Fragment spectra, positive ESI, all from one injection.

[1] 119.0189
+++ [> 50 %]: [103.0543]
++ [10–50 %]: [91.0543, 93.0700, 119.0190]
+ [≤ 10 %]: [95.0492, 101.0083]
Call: Unknown.

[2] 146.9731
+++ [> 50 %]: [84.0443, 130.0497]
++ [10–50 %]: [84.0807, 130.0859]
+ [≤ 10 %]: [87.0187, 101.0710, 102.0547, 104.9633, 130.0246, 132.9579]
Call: Unknown.

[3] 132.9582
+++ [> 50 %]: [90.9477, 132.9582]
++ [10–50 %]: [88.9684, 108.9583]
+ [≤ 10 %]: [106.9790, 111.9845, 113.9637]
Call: Likely inorganic or metal-containing ion.

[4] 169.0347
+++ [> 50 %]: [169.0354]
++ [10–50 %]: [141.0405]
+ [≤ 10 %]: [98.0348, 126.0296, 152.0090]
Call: Likely Uric acid, O=c1[nH]c(=O)c2[nH]c(O)nc2[nH]1 (C5H4N4O3, [M+H]+). Likely class: Imidazopyrimidines.
Ranked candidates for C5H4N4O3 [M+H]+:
- Uric acid, O=c1[nH]c(=O)c2[nH]c(O)nc2[nH]1: 89%
- 2,4-dihydro-1H-pyrazolo[4,3-d]pyrimidine-3,5,7-trione, O=c1[nH]c(=O)c2[nH][nH]c(=O)c2[nH]1: 4%
- none of these: 7%
Peak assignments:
- 98.0348: C3H4N3O+
- 126.0296: C4H4N3O2+
- 141.0405: C4H5N4O2+
- 169.0354: precursor

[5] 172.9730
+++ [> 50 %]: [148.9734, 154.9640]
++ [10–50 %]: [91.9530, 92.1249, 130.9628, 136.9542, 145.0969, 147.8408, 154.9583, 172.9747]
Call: Likely inorganic or metal-containing ion.

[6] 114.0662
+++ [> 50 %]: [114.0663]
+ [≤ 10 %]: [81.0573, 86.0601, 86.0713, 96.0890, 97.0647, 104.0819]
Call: Likely Creatinine, CN1CC(=O)NC1=N (C4H7N3O, [M+H]+).

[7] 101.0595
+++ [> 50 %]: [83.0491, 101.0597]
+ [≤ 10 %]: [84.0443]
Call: Likely formula C5H8O2 ([M+H]+, ion C5H9O2+).
Ranked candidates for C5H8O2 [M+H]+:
- Glutaraldehyde, O=CCCCC=O: 12%
- none of these: 88%
Peak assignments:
- 83.0491: C5H7O+
- 101.0597: precursor

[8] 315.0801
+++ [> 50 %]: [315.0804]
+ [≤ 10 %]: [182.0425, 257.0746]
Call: EDTA, O=C(O)CN(CCN(CC(=O)O)CC(=O)O)CC(=O)O; C10H16N2O8, [M+Na]+. No standard was run. Likely class: Carboxylic acids and derivatives.
Ranked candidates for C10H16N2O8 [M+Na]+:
- EDTA, O=C(O)CN(CCN(CC(=O)O)CC(=O)O)CC(=O)O: 100%
- none of these: 0%
Peak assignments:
- 182.0425: C6H9NNaO4+
- 257.0746: C8H14N2NaO6+
- 315.0804: precursor

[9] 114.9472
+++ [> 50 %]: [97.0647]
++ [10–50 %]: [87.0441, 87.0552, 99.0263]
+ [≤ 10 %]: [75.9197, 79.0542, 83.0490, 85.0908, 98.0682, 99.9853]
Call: Unknown.

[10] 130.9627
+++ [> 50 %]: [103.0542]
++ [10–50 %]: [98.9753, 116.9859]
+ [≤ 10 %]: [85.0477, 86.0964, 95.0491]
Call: No annotation.

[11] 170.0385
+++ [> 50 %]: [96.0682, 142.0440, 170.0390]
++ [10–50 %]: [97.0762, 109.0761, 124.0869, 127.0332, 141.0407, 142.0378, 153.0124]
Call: Composition C5H5N4O3+; not identified further. The selected precursor is its M+1 isotope peak.

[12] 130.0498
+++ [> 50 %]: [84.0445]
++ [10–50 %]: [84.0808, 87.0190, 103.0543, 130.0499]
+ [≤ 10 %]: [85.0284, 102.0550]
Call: [M+H]+ of C5H7NO3; best candidate, uncertain: Pyroglutamic acid, O=C1CCC(C(=O)O)N1. Likely class: Carboxylic acids and derivatives.
Ranked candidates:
- Pyroglutamic acid, O=C1CCC(C(=O)O)N1 as [M+H]+: 68%
- glutamic acid, NC(CCC(=O)O)C(=O)O as [M+H-H2O]+: 9%
- none of these: 23%
Peak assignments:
- 84.0445: C4H6NO+
- 130.0499: precursor

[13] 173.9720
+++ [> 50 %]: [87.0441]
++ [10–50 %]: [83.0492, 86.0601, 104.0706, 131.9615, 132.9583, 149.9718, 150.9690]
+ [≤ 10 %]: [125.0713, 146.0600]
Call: Mass differences fit C2H2O to 131.9615.

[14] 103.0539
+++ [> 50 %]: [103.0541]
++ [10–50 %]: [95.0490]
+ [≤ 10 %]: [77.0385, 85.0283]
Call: Composition C8H7+; not identified further. May be an in-source fragment.

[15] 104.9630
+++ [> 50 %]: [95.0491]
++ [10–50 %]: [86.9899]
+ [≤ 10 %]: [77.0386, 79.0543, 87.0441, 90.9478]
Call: Unknown.

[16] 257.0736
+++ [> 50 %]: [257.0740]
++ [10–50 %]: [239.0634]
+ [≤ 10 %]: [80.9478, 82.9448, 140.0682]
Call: [M+Na]+ of C8H14N2O6; best candidate, uncertain: Ethylenediaminetriacetic acid, O=C(O)CNCCN(CC(=O)O)CC(=O)O. This ion alone may not settle the call.
Peak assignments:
- 140.0682: C5H11NNaO2+
- 239.0634: C8H12N2NaO5+
- 257.0740: precursor

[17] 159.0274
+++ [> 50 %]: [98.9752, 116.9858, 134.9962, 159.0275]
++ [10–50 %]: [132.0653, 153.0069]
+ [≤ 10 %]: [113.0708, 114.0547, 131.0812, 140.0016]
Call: Composition C5H4N4NaO+; not identified further. This ion alone may not settle the call. Much of the strong signal is not assigned to this ion.

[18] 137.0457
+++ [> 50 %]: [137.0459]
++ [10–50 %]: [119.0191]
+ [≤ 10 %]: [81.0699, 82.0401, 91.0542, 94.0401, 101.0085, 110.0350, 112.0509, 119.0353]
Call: Likely formula C5H4N4O ([M+H]+, ion C5H5N4O+).
Ranked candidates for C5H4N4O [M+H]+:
- Hypoxanthine, Oc1ncnc2nc[nH]c12: 48%
- Allopurinol, Oc1ncnc2n[nH]cc12: 13%
- 2-Hydroxypurine, O=c1ncc2[nH]cnc2[nH]1: 4%
- none of these: 35%
Peak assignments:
- 82.0401: C3H4N3+
- 94.0401: C4H4N3+
- 110.0350: C4H4N3O+
- 119.0353: C5H3N4+
- 137.0459: precursor

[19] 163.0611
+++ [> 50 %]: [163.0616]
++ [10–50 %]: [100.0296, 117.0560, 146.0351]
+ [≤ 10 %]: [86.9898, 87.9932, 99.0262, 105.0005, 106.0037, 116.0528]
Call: Composition C6H12NO2S+; not identified further. The selected precursor is its M+1 isotope peak.

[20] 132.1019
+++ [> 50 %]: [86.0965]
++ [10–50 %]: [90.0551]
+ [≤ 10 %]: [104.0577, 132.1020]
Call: [M+H]+ of C6H13NO2; a weak lead is Leucine, CC(C)CC(N)C(=O)O or something close to it. Likely class: Carboxylic acids and derivatives.
Ranked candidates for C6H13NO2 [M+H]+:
- Leucine, CC(C)CC(N)C(=O)O: 55%
- Isoleucine, CCC(C)C(N)C(=O)O: 6%
- none of these: 39%
Peak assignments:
- 86.0965: C5H12N+
- 90.0551: C3H8NO2+
- 132.1020: precursor

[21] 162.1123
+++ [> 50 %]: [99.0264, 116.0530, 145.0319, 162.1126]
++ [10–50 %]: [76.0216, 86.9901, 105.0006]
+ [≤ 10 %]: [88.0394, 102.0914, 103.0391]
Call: Ion formula probably C7H16NO3+.

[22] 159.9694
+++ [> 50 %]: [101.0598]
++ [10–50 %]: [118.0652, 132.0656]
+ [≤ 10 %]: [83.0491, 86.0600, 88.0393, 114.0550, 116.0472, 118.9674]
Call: Unknown.

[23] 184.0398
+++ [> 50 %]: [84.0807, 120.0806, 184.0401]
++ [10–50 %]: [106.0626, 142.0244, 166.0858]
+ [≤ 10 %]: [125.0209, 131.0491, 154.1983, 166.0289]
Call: Composition C6H11NNaO2S+; not identified further. This ion alone may not settle the call.

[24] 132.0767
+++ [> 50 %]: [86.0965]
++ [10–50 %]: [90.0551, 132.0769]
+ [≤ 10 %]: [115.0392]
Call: Composition C4H10N3O2+; not identified further. Much of the strong signal is not assigned to this ion.

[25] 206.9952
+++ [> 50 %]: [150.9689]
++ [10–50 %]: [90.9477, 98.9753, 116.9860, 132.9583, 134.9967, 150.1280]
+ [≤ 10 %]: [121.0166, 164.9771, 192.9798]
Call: Likely inorganic or metal-containing ion.

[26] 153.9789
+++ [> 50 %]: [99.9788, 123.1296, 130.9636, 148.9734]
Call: Likely inorganic or metal-containing ion.

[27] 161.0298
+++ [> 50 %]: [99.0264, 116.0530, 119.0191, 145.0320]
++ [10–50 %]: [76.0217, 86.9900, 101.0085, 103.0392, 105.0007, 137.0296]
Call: Mass differences fit C2H2O to 119.0191, C2H4O2 to 101.0085.

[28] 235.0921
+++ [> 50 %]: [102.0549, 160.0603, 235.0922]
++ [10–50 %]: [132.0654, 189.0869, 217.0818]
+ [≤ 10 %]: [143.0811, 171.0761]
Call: Likely Ethylenediaminetriacetic acid, O=C(O)CNCCN(CC(=O)O)CC(=O)O (C8H14N2O6, [M+H]+). Likely class: Carboxylic acids and derivatives.
Ranked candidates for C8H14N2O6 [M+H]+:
- Ethylenediaminetriacetic acid, O=C(O)CNCCN(CC(=O)O)CC(=O)O: 71%
- none of these: 29%
Peak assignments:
- 102.0549: C4H8NO2+ (piece *CCNCC(=O)O)
- 132.0654: C5H10NO3+
- 160.0603: C6H10NO4+ (piece *CCN(CC(=O)O)CC(=O)O)
- 189.0869: C7H13N2O4+
- 217.0818: C8H13N2O5+
- 235.0922: precursor

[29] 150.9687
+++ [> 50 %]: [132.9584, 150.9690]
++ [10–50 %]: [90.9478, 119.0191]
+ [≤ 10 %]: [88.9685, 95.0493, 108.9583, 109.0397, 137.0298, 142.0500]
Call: Likely inorganic or metal-containing ion.

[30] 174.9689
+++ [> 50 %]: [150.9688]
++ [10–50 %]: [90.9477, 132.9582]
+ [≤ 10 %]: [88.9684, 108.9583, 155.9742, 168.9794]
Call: Likely inorganic or metal-containing ion.
